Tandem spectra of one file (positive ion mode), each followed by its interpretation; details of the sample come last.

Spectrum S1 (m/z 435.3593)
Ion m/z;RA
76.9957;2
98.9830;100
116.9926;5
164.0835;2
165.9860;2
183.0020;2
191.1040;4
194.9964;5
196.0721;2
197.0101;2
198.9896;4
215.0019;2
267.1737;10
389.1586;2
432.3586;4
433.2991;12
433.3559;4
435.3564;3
[M+H]+ of C24H51O4P; best candidate, uncertain: Tris(2-ethylhexyl)phosphate, CCCCC(CC)COP(=O)(OCC(CC)CCCC)OCC(CC)CCCC. Class: Organic phosphoric acids and derivatives. Retention 8.5 min.
Structure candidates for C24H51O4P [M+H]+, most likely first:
Tris(2-ethylhexyl)phosphate, CCCCC(CC)COP(=O)(OCC(CC)CCCC)OCC(CC)CCCC, p=0.64
dodecyl dihexyl phosphate, CCCCCCCCCCCCOP(=O)(OCCCCCC)OCCCCCC, p=0.08
trioctyl phosphate, CCCCCCCCOP(=O)(OCCCCCCCC)OCCCCCCCC, p=0.06
didodecyl hydrogen phosphate, CCCCCCCCCCCCOP(=O)(O)OCCCCCCCCCCCC, p=0.03
other, p=0.19
Peak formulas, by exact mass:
435.3564 C24H52O4P+ (precursor)
98.9830 H4O4P+

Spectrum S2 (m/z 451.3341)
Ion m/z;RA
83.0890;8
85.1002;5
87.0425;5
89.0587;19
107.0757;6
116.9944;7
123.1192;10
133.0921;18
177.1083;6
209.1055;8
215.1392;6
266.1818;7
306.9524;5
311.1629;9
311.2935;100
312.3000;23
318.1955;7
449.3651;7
Fragments with one fitting formula: 89.0587 C4H9O2+, 85.1002 C6H13+. Possible markers: 89.0587 (polyethylene glycol unit). Retention 8.0 min.

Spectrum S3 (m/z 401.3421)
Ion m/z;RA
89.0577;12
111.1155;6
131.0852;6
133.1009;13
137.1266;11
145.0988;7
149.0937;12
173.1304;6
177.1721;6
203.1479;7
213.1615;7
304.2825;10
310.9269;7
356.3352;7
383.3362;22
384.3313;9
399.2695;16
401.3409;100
Tentative composition C27H45O2+. Retention 8.1 min.

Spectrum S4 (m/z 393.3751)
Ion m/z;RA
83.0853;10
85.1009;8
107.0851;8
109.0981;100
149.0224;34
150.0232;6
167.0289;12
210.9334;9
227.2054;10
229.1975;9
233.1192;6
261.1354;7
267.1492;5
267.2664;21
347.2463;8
Tentative composition C26H49O2+. This scan alone may not settle the call. Much of the strong signal is not assigned to this ion. Retention 8.4 min.

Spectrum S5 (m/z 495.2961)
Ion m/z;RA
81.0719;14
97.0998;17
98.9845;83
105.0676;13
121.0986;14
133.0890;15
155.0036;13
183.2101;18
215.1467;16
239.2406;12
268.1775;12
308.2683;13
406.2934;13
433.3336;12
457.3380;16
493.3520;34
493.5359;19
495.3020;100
Fragments with one fitting formula: 97.0998 C7H13+. Retention 8.4 min.

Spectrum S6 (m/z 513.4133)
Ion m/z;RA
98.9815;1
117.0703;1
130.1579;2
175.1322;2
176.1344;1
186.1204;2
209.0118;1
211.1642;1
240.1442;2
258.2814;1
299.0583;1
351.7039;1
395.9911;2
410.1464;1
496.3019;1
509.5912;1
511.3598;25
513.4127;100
Tentative composition C28H58NaO6+. This ion alone may not settle the call. Retention 8.5 min.

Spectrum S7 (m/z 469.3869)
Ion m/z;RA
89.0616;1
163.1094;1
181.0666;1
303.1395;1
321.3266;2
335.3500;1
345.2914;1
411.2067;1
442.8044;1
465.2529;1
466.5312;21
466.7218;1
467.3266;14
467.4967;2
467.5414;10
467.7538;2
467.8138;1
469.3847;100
Tentative composition C26H54NaO5+. This ion alone may not settle the call. Retention 8.5 min.

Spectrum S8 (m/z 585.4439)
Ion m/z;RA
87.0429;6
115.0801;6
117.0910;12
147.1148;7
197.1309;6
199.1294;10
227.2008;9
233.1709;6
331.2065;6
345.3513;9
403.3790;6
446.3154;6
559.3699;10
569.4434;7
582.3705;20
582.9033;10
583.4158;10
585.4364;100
Fragments with one fitting formula: 117.0910 C6H13O2+, 87.0429 C4H7O2+. Retention 8.5 min.

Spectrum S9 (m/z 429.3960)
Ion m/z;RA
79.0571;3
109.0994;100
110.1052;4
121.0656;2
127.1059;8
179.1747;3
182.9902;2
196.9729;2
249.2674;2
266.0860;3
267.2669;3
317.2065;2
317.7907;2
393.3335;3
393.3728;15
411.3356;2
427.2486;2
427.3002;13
Tentative composition C26H53O4+. This scan alone may not settle the call. Much of the strong signal is not assigned to this ion. Retention 8.4 min.

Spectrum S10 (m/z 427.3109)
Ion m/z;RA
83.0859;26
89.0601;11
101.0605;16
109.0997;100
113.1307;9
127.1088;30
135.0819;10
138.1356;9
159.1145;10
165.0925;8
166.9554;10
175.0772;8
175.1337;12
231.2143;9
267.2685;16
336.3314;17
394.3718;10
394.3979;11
Fragments with one fitting formula: 89.0601 C4H9O2+, 83.0859 C6H11+. Retention 8.4 min.

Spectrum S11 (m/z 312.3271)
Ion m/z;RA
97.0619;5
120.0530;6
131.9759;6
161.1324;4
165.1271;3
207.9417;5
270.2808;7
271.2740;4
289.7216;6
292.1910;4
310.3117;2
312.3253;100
Tentative composition C20H42NO+. This scan alone may not settle the call. Retention 8.3 min.

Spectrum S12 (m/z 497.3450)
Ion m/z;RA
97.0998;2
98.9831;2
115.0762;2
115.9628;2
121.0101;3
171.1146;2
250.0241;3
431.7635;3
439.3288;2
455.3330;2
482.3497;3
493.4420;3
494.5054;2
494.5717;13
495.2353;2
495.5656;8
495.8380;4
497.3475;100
Tentative composition C28H49O7+. This scan alone may not settle the call. Retention 8.0 min.

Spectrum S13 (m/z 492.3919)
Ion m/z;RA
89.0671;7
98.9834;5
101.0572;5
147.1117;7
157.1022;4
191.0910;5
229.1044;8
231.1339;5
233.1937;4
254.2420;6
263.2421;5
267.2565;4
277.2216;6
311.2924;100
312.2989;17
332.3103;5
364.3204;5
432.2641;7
[M+NH4]+ of C26H50O7; probably 2-[2-[2-(2-octadecanoyloxyethoxy)ethoxy]ethoxy]acetic acid, CCCCCCCCCCCCCCCCCC(=O)OCCOCCOCCOCC(=O)O or a near isomer. Retention 8.0 min.
Structure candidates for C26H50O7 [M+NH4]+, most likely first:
2-[2-[2-(2-octadecanoyloxyethoxy)ethoxy]ethoxy]acetic acid, CCCCCCCCCCCCCCCCCC(=O)OCCOCCOCCOCC(=O)O, p=0.72
other, p=0.28
Peak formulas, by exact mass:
364.3204 C23H42NO2+
311.2924 C20H39O2+
229.1044 C11H17O5+
191.0910 C8H15O5+

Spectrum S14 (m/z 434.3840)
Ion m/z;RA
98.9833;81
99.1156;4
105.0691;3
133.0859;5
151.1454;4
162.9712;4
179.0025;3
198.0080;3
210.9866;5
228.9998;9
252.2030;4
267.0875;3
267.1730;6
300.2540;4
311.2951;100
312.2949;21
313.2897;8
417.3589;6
Likely formula C24H48O5 ([M+NH4]+, ion C24H52NO5+). Much of the strong signal is not assigned to this ion. Retention 8.2 min.

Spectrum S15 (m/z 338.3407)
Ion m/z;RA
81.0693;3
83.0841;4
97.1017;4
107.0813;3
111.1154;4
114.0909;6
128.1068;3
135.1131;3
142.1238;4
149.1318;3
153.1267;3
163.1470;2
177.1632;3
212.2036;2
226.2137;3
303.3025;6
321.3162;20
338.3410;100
Ion formula C22H44NO+; adduct and structure open. Class: Fatty Acyls. Retention 8.4 min.
Peak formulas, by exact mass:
338.3410 C22H44NO+ (precursor)
303.3025 C22H39+
177.1632 C13H21+
163.1470 C12H19+
153.1267 C10H17O+
149.1318 C11H17+
128.1068 C7H14NO+
114.0909 C6H12NO+
111.1154 C8H15+
97.1017 C7H13+
83.0841 C6H11+
81.0693 C6H9+

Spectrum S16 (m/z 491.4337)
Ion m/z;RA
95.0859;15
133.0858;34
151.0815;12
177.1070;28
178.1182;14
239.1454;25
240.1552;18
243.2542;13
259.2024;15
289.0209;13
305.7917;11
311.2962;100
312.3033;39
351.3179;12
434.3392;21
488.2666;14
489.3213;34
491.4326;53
Fragments with one fitting formula: 133.0858 C6H13O3+, 95.0859 C7H11+. Possible markers: 133.0858 (polyethylene glycol unit). Retention 8.5 min.

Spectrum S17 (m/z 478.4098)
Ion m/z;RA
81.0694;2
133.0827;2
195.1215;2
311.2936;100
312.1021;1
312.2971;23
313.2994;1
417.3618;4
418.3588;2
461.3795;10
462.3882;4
Ion formula C26H56NO6+; adduct and structure open. Much of the strong signal is not assigned to this ion. Retention 8.2 min.

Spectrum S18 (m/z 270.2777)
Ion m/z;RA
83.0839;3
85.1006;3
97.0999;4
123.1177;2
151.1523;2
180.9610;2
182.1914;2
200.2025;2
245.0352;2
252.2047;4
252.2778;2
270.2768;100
Tentative composition C17H36NO+. This scan alone may not settle the call. Retention 8.1 min.

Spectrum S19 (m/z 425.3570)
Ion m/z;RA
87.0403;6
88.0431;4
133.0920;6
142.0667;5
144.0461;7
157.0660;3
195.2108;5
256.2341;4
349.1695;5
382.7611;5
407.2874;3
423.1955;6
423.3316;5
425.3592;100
Tentative composition C24H50NaO4+. This ion alone may not settle the call. Retention 8.5 min.

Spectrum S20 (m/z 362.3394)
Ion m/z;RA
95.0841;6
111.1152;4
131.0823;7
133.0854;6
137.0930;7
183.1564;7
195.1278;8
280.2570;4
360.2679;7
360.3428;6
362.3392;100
Tentative composition C24H44NO+. This scan alone may not settle the call. Retention 8.2 min.

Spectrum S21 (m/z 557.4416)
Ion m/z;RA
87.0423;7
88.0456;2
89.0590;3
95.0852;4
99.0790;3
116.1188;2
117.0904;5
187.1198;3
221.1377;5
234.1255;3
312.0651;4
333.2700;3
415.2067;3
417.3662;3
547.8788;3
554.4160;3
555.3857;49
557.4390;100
Fragments with one fitting formula: 95.0852 C7H11+, 89.0590 C4H9O2+. Retention 8.5 min.

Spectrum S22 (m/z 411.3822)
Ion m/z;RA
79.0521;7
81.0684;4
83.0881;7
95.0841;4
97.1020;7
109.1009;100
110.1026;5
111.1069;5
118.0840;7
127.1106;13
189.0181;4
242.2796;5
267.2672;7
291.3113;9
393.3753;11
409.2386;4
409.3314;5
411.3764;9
Likely formula C26H50O3 ([M+H]+, ion C26H51O3+). This scan alone may not settle the call. Retention 8.4 min.
Peak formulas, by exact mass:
411.3764 C26H51O3+ (precursor)
267.2672 C18H35O+
127.1106 C8H15O+
109.1009 C8H13+
95.0841 C7H11+

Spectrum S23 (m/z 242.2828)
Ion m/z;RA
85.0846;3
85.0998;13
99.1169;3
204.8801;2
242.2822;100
Tentative composition C16H36N+. Class: Organonitrogen compounds. Retention 8.3 min.
Peak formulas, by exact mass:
242.2822 C16H36N+ (precursor)
99.1169 C7H15+
85.0998 C6H13+

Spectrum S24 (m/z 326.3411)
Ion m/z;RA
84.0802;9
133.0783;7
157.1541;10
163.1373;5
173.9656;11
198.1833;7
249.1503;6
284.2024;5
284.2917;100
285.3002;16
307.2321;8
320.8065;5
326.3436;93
Mass differences fit C3H6 to 284.2917. Formula candidates: C21H44NO+, score 0.81. Top candidate: [M+H]+ of C21H43NO. Assuming C21H44NO+: assigned ions: 284.2917 C18H38NO+, 198.1833 C12H24NO+, 84.0802 C5H10N+. Retention 8.4 min.

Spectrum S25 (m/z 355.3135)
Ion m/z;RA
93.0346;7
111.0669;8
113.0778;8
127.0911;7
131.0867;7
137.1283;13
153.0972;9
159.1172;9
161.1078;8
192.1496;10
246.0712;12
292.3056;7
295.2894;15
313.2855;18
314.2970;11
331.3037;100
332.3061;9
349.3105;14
Mass differences fit C2H4O2 to 295.2894. Retention 8.1 min.

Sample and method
Species: Homo sapiens
Instrument: maXis
Study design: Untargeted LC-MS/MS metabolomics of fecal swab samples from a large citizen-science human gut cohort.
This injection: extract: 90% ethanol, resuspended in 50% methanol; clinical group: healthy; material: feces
Dataset: AmericanGut3K dataset
